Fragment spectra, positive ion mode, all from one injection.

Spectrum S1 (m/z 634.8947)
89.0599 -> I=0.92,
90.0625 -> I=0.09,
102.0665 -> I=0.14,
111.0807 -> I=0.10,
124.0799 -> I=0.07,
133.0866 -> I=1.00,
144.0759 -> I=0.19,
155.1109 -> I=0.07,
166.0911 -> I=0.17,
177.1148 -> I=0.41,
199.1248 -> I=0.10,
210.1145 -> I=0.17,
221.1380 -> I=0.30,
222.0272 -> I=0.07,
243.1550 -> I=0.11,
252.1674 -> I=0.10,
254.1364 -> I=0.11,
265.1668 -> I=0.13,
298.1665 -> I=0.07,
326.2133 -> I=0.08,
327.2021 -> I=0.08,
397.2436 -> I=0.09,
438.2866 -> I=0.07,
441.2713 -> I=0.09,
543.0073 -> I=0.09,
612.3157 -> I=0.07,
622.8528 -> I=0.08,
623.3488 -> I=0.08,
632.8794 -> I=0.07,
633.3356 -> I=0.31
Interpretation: Small ions: 144.0759 C5H10N3O2+, 111.0807 C7H11O+, 89.0599 C4H9O2+. Often a marker: 89.0599 (polyethylene glycol unit); isomers are possible. No confident formula. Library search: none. Observed at 3.7 min.

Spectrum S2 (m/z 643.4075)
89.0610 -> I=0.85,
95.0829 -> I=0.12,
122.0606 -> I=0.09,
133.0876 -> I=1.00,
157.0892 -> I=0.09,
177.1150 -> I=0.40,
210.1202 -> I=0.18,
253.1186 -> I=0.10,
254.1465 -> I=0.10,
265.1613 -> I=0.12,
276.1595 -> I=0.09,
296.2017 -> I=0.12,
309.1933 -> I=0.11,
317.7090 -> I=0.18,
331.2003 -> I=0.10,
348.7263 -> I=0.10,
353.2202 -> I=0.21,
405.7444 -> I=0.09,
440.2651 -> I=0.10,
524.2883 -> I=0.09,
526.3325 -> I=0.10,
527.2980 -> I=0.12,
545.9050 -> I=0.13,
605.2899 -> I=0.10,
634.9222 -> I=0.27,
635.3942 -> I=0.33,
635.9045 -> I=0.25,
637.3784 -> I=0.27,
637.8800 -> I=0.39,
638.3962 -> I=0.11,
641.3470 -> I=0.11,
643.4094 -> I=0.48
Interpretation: Ion formula probably C34H59O11+. A better scan would help confirm this. Much of the strong signal is not assigned to this ion. Observed at 3.7 min.

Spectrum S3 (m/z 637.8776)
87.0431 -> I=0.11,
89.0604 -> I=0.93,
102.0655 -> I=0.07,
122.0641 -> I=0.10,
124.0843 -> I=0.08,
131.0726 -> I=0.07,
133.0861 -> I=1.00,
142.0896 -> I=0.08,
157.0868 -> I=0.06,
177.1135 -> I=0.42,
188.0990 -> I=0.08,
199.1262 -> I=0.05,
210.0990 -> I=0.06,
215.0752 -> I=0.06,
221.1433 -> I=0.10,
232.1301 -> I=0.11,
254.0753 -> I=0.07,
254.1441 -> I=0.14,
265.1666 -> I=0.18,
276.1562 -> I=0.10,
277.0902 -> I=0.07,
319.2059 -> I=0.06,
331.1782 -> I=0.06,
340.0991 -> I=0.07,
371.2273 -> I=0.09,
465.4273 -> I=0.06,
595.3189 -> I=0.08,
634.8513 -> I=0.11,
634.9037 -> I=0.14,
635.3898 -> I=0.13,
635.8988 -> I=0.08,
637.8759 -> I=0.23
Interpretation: Small ions: 102.0655 C3H8N3O+, 89.0604 C4H9O2+, 87.0431 C4H7O2+. Often a marker: 89.0604 (polyethylene glycol unit); isomers are possible. No confident formula. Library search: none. Observed at 3.7 min.

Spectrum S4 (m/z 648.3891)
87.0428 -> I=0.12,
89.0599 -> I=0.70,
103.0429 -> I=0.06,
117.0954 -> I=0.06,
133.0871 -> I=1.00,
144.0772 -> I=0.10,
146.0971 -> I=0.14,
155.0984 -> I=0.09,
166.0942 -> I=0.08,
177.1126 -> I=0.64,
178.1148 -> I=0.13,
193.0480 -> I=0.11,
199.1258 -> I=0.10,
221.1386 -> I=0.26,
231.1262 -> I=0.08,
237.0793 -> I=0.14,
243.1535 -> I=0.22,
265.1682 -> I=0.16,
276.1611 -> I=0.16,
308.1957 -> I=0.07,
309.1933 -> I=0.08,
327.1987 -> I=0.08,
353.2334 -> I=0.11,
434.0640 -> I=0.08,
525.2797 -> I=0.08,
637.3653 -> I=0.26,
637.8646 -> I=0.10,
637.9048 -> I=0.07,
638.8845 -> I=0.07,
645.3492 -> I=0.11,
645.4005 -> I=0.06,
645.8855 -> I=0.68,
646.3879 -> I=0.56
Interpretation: Small ions: 146.0971 C10H12N+, 89.0599 C4H9O2+. Often a marker: 89.0599 (polyethylene glycol unit); isomers are possible. No confident formula. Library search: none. Observed at 3.7 min.

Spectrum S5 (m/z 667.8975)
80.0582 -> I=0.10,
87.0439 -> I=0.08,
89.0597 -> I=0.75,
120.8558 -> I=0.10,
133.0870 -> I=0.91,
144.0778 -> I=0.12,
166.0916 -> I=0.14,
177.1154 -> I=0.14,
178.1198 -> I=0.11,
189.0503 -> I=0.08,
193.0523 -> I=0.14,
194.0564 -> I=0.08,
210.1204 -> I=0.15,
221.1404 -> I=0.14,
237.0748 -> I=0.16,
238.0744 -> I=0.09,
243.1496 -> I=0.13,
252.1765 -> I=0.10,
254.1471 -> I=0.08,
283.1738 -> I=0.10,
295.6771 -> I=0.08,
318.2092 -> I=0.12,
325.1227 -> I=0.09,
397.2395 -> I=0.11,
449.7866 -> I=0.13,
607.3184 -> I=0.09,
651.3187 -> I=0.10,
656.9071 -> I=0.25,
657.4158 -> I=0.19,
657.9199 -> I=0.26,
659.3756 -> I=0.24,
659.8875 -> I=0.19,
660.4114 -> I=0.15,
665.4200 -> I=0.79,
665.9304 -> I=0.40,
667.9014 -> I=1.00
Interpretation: Small ions: 89.0597 C4H9O2+, 87.0439 C4H7O2+. Often a marker: 89.0597 (polyethylene glycol unit); isomers are possible. No confident formula. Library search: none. Observed at 3.7 min.

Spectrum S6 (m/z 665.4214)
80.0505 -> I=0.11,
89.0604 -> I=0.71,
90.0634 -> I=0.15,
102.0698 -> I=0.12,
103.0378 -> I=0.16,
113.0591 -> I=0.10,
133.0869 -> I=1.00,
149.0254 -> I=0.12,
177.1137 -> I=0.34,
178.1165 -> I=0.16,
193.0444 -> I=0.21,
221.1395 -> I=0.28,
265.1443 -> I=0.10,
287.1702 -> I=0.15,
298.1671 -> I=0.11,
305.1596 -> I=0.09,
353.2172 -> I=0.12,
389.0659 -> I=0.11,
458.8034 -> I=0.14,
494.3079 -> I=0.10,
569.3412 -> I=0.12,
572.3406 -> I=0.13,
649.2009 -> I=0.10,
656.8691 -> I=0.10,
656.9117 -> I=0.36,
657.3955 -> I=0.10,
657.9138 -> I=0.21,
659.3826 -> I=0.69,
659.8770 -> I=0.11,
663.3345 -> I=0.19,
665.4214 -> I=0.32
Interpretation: Ion formula probably C32H66KO11+. A better scan would help confirm this. Observed at 3.7 min.

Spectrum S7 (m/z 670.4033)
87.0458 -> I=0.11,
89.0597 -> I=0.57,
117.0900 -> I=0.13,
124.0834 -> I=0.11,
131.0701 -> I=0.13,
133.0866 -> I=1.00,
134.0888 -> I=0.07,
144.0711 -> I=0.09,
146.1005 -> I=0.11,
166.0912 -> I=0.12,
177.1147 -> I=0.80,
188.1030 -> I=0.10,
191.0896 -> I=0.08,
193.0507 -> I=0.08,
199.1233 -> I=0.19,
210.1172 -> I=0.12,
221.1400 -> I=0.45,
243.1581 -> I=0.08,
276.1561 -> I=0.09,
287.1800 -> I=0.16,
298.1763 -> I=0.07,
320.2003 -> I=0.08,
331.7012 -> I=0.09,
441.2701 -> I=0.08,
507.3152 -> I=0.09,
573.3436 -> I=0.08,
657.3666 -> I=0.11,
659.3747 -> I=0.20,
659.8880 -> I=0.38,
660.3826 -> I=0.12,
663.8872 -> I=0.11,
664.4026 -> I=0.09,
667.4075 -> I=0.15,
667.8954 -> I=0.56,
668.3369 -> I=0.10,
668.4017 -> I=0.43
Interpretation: Ion formula probably C31H60NO14+. A better scan would help confirm this. Observed at 3.7 min.
Peak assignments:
  89.0597: C4H9O2+
  117.0900: C6H13O2+
  131.0701: C6H11O3+
  177.1147: C11H15NO+•
  221.1400: C13H19NO2+•
  243.1581: C13H23O4+
  287.1800: C22H23+
  320.2003: C22H26NO+
  441.2701: C20H41O10+
  507.3152: C25H47O10+ (loss of C6H13NO4)
  573.3436: C26H53O13+ (loss of C5H7NO)

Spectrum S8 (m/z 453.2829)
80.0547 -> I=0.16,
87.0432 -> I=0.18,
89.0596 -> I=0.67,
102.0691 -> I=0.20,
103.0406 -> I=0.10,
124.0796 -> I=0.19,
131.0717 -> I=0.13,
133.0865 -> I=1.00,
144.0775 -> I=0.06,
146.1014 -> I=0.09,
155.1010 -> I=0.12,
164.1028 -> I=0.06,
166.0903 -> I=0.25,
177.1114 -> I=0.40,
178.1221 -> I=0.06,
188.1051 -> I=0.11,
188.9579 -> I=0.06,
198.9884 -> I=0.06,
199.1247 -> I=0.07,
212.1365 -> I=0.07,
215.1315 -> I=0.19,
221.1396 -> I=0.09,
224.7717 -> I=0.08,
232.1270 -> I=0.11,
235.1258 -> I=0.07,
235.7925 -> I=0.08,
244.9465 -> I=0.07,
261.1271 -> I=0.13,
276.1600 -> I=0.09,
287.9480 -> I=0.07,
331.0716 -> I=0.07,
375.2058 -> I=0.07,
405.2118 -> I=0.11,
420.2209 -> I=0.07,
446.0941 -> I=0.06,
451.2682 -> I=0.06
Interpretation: Small ions: 89.0596 C4H9O2+, 87.0432 C4H7O2+. Often a marker: 89.0596 (polyethylene glycol unit); isomers are possible. No confident formula. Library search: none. Observed at 3.8 min.

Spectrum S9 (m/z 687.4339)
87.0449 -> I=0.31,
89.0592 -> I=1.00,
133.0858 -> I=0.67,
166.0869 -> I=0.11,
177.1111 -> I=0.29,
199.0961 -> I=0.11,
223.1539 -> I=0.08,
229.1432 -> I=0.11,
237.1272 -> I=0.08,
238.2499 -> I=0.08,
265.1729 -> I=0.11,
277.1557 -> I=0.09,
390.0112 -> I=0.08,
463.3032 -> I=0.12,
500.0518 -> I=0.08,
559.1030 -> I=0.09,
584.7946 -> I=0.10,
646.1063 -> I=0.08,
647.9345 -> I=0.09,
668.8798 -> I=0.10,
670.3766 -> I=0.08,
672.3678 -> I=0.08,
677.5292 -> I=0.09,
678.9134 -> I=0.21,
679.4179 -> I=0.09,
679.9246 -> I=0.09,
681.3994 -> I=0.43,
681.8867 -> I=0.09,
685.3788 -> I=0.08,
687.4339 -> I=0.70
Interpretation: Small ions: 166.0869 C9H12NO2+, 89.0592 C4H9O2+. Often a marker: 89.0592 (polyethylene glycol unit); isomers are possible. No confident formula. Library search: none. Observed at 3.8 min.

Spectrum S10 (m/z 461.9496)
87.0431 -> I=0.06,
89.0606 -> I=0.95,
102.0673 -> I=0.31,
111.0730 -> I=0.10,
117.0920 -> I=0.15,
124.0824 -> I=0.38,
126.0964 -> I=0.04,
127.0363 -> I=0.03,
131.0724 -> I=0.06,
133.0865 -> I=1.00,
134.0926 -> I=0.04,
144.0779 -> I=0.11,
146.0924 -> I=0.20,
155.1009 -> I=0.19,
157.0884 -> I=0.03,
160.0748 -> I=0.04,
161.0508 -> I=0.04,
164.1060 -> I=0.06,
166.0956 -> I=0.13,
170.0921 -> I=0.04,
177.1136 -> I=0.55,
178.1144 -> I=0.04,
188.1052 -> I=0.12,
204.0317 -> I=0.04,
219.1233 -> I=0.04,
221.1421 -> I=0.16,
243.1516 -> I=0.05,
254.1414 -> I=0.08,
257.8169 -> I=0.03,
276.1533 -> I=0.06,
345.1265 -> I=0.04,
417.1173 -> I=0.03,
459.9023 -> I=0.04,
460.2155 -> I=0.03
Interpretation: Small ions: 87.0431 C4H7O2+. No confident formula. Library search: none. Observed at 3.8 min.

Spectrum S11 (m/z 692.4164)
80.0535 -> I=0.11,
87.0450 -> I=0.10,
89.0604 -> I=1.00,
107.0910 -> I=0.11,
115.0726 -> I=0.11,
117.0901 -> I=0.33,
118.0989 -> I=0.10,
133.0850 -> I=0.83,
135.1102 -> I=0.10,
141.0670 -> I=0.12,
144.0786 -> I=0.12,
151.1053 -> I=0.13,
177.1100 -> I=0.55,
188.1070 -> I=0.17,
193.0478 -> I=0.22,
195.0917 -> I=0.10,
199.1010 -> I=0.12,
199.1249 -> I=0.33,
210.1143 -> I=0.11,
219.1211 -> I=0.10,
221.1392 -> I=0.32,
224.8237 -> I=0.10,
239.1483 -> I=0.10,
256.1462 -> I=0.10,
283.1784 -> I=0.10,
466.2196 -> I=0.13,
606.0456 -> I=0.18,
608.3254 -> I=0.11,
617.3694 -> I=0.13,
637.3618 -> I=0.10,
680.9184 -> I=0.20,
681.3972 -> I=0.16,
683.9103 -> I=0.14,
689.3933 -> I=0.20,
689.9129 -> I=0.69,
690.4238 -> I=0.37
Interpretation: Ion formula probably C34H62NO13+. A better scan would help confirm this. Observed at 3.8 min.

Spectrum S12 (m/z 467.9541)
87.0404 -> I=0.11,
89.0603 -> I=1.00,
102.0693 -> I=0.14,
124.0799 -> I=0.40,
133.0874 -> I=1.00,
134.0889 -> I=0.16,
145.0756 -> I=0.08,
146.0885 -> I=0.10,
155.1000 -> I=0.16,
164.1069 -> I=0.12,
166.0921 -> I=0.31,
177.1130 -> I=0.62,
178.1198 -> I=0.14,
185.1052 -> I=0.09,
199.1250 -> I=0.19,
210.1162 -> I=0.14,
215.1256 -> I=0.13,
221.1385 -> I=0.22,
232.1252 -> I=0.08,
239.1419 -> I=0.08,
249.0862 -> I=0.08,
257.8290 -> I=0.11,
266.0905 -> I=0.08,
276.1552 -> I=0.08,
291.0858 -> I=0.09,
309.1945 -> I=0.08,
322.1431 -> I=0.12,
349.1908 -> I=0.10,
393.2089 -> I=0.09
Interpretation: Small ions: 164.1069 C10H14NO+, 145.0756 C9H9N2+, 89.0603 C4H9O2+. Often a marker: 89.0603 (polyethylene glycol unit); isomers are possible. No confident formula. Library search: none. Observed at 3.8 min.

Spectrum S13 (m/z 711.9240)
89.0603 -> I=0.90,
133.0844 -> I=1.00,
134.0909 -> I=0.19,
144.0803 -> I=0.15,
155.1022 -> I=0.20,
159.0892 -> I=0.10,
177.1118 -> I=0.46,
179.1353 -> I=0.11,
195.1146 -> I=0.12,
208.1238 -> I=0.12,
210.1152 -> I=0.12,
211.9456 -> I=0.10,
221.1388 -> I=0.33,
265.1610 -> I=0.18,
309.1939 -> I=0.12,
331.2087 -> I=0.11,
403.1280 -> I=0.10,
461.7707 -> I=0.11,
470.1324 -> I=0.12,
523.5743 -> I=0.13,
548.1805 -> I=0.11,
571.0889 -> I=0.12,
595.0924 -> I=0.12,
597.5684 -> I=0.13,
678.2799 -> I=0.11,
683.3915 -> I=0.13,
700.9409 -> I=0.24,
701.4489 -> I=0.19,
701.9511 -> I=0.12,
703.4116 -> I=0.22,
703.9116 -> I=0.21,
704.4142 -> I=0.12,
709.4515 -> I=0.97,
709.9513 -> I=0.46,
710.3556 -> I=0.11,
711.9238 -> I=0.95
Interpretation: Small ions: 144.0803 C10H10N+, 89.0603 C4H9O2+. Often a marker: 89.0603 (polyethylene glycol unit); isomers are possible. No confident formula. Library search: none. Observed at 3.8 min.

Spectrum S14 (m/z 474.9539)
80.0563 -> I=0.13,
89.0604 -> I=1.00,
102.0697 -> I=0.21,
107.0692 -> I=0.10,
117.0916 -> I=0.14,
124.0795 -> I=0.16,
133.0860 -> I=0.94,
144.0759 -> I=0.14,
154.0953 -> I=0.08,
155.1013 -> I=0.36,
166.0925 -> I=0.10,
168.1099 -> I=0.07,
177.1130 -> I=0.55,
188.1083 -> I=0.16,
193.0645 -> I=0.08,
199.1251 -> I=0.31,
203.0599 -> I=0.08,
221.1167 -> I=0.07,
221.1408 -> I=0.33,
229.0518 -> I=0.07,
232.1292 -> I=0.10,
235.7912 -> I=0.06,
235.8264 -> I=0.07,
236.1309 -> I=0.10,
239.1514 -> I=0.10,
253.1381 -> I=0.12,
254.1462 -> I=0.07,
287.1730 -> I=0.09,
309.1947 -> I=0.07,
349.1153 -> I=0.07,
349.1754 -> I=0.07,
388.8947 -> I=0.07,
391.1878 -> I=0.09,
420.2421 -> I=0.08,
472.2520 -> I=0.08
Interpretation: Small ions: 144.0759 C5H10N3O2+, 117.0916 C6H13O2+, 107.0692 C4H11O3+, 89.0604 C4H9O2+. Often a marker: 89.0604 (polyethylene glycol unit); isomers are possible. No confident formula. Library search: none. Observed at 3.8 min.

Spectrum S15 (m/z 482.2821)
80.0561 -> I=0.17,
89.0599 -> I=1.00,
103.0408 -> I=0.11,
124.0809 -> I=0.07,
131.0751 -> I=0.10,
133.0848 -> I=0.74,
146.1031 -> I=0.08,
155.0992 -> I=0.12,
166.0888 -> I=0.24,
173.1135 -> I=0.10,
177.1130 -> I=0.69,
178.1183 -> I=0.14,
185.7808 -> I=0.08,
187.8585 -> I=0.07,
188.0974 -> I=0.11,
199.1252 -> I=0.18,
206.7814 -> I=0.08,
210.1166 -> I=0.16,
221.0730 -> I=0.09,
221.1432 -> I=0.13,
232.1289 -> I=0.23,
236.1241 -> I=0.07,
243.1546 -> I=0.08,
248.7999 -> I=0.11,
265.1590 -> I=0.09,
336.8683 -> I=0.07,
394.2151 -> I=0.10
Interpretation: Ion formula probably C26H41O8+. What was isolated is the M+1 isotope of that ion. Observed at 3.8 min.

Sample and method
Source: Homo sapiens
Acquired on: maXis impact HD
Extract: 90% ethanol-water
Material: stool (fecal swab)
Method: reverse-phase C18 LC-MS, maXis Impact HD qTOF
Project: American Gut Phase 1 - Metabolomics
